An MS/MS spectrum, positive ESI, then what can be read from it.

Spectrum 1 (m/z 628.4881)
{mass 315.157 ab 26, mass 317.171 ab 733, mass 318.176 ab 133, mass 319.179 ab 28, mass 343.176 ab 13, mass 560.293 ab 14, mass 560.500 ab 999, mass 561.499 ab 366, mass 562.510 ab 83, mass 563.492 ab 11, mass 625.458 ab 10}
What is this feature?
Tentative composition C37H67NNaO5+. This ion alone may not settle the call. Eluted at 9.4 min.

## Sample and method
Source given for the study: animalia
Mass spectrometer: maXis
Preparation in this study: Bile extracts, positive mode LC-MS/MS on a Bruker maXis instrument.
Material: bile
Method: positive mode LC-MS/MS, maXis
Title: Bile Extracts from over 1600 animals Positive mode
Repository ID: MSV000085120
